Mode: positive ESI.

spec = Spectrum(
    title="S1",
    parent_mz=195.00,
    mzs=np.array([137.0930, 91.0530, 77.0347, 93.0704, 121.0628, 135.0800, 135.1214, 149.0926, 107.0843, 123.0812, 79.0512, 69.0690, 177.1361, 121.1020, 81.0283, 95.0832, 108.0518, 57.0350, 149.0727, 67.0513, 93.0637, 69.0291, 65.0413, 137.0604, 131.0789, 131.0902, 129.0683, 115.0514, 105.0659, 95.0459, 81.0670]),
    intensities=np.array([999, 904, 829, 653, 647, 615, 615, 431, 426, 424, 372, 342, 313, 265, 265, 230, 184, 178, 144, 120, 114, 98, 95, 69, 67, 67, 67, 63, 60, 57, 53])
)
Unassigned. Retention 9.6 min.

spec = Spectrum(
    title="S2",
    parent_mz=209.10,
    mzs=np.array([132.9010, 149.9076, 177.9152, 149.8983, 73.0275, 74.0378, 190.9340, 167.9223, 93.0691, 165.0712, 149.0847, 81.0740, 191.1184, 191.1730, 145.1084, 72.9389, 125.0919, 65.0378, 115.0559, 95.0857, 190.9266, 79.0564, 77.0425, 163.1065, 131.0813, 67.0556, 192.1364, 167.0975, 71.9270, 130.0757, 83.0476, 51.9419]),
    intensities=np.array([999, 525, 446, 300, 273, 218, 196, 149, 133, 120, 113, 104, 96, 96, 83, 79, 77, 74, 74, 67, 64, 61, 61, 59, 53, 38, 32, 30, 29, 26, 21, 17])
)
Likely inorganic or metal-containing ion. This scan alone may not settle the call. Confidence 0.78. Retention 9.6 min.

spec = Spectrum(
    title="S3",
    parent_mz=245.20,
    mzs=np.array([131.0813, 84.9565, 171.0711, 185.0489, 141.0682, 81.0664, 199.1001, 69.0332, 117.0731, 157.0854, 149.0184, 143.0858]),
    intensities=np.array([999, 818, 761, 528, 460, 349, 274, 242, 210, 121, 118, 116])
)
Likely inorganic or metal-containing ion. This scan alone may not settle the call. Confidence 0.78. Retention 9.6 min.

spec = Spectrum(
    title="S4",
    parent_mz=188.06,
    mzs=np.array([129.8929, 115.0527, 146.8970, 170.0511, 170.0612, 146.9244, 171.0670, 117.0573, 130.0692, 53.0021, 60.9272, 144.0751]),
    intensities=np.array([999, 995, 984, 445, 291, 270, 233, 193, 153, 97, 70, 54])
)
Likely inorganic or metal-containing ion. This scan alone may not settle the call. Confidence 0.78. The spectrum may be mixed. Retention 9.6 min.

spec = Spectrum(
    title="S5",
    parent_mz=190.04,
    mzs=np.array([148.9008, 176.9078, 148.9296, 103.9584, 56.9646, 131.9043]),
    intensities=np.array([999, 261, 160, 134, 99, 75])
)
Likely inorganic or metal-containing ion. This scan alone may not settle the call. Confidence 0.78. Retention 9.6 min.

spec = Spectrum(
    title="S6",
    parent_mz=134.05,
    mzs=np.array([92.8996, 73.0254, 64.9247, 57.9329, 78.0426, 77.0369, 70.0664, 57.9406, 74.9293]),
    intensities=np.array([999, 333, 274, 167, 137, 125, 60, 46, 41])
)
Likely inorganic or metal-containing ion. This scan alone may not settle the call. Confidence 0.78. Retention 9.6 min.

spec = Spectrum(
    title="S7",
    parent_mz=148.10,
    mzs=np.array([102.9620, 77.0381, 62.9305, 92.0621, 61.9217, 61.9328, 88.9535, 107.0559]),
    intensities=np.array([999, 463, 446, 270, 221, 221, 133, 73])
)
Likely inorganic or metal-containing ion. This scan alone may not settle the call. Confidence 0.78. Retention 9.6 min.

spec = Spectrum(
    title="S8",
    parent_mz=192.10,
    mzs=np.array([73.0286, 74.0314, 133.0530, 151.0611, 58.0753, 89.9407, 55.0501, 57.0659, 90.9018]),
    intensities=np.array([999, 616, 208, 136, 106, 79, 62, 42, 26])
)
Likely inorganic or metal-containing ion. This scan alone may not settle the call. Confidence 0.78. Retention 9.6 min.

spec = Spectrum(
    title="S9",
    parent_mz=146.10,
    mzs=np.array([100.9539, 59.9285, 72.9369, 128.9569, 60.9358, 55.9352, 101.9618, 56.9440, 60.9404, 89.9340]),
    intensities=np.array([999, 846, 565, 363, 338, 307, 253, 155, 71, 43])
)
Likely inorganic or metal-containing ion. Confidence 0.80. Retention 9.6 min.

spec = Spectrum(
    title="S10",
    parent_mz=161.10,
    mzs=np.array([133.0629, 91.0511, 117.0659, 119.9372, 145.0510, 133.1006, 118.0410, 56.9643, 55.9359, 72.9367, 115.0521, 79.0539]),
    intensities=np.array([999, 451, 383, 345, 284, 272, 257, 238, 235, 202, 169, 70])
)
Likely inorganic or metal-containing ion. This scan alone may not settle the call. Confidence 0.78. Retention 9.6 min.

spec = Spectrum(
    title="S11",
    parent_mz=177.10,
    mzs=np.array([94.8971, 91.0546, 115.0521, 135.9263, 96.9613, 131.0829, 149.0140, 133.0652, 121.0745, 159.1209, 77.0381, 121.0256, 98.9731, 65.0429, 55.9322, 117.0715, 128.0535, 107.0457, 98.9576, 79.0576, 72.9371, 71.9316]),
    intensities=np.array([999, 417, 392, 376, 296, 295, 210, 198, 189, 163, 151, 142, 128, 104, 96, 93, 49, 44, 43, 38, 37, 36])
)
Likely inorganic or metal-containing ion. This scan alone may not settle the call. Confidence 0.78. Retention 9.6 min.

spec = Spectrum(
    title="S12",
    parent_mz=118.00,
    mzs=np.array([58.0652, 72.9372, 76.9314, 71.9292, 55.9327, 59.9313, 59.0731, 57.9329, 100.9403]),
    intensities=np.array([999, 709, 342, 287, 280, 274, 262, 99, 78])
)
Likely inorganic or metal-containing ion. Confidence 0.80. Retention 9.6 min.

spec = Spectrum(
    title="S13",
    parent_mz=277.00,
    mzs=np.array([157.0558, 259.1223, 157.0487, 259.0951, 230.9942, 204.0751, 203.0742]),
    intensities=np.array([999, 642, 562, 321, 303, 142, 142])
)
Likely inorganic or metal-containing ion. This scan alone may not settle the call. Confidence 0.78. Retention 9.6 min.

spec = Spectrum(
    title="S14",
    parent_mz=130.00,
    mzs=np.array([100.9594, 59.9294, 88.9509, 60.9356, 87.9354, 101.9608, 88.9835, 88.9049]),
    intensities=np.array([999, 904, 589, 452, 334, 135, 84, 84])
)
Likely inorganic or metal-containing ion. Confidence 0.80. Retention 9.6 min.

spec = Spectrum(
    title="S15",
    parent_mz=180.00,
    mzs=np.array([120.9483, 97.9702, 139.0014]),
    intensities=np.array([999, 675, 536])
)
Likely inorganic or metal-containing ion. This scan alone may not settle the call. Confidence 0.78. Retention 9.6 min.

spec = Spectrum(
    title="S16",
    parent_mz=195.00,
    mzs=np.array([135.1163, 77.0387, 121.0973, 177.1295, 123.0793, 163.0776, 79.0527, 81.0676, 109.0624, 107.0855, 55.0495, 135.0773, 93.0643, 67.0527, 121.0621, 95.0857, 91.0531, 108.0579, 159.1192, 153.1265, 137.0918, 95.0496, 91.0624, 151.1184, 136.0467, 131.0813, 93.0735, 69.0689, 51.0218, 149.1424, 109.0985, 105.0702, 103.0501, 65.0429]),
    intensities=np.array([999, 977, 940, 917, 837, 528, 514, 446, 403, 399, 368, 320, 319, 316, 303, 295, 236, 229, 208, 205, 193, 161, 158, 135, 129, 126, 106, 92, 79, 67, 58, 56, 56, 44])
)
Not annotated. Retention 9.6 min.

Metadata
Sample origin: Mus musculus
Instrument: ABI Sciex 5600 TripleTOF
Study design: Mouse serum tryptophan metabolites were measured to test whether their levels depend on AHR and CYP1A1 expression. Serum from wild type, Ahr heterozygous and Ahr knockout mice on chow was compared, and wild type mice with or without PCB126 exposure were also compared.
This injection: treatment: untreated control; material: serum; genotype: wild type; chromatography: Reversed phase; ACQUITY UPLC BEH C18 (100 x 2.1mm,1.7um)
Data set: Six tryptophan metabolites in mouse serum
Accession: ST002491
